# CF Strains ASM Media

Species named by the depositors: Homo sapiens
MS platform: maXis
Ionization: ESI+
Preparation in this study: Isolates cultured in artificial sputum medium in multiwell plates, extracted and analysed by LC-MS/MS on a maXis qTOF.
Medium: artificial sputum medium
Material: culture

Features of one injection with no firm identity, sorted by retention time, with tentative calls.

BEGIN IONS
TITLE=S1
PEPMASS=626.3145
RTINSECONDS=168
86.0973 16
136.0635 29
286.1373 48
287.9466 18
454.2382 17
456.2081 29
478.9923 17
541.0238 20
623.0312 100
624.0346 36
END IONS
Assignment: Tentative composition C27H44N7O10+. The call may need more than this one scan. Estimated probability 0.56.
Candidates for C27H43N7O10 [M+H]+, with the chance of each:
- CC(C)C(N)C(=O)NCC(=O)N1CCCC1C(=O)N1CC(O)CC1C(=O)NCC(=O)N1CCCC1C(=O)NC(CO)C(=O)O (in silico): 10%
- other: 90%

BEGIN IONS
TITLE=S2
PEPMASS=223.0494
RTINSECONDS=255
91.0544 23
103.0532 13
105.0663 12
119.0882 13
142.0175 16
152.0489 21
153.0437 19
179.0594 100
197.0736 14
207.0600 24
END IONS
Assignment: Losses from the precursor: CO2 to 179.0594. Fragments with one fitting formula: 91.0544 C7H7+. Commonly read as 91.0544 (benzyl or tropylium), though other structures fit.

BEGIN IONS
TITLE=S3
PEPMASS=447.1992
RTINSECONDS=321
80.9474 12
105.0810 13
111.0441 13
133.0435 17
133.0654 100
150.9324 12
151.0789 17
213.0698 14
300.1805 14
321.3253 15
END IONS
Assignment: [M+Na]+ of C22H32O8; best candidate, uncertain: Didrovaltrate, CC(=O)OC1CC2C(COC(=O)CC(C)C)=COC(OC(=O)CC(C)C)C2C12CO2. Estimated probability 0.56.
Candidates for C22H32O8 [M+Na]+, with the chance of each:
- Didrovaltrate, CC(=O)OC1CC2C(COC(=O)CC(C)C)=COC(OC(=O)CC(C)C)C2C12CO2: 56%
- 5,6-dihydrovaltrate, CC(=O)OCC1=COC(OC(=O)CC(C)C)C2C1CC(OC(=O)CC(C)C)C21CO1: 18%
- other: 26%

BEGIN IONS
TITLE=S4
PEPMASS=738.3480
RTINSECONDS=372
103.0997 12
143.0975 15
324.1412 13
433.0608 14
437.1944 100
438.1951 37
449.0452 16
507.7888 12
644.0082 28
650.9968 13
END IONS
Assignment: Tentative formulas, best first: C33H57NO15P+, score 0.10.

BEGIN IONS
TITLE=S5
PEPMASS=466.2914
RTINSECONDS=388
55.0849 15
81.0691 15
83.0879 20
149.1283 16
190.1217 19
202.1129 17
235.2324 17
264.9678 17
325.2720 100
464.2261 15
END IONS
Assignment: Losses from the precursor: C2H8NO4P to 325.2720. Fragment formulas: 325.2720 C20H37O3+, 190.1217 C12H16NO+, 81.0691 C6H9+. Tentative composition C22H45NO7P+. Some main peaks are unassigned, so the spectrum may be mixed.

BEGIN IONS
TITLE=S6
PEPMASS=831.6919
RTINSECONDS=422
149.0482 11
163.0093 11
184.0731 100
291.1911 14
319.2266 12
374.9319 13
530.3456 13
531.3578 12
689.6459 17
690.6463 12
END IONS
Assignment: Tentative composition C47H96N2O7P+. A better scan would help confirm this. Estimated probability 0.80.

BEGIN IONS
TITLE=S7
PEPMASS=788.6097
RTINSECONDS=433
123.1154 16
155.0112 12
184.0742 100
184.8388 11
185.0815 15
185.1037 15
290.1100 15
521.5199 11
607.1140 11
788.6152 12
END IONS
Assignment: Tentatively the lipid PC 36:1 (C44H86NO8P, [M+H]+). A better scan would help confirm this. Estimated probability 0.64.

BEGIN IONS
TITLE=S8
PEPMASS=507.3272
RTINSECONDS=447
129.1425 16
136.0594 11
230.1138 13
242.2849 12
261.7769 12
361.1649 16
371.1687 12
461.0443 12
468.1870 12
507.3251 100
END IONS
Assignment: Tentative composition C27H48NaO7+. Another ion of the same compound would help confirm this. Some main peaks are unassigned, so the spectrum may be mixed.
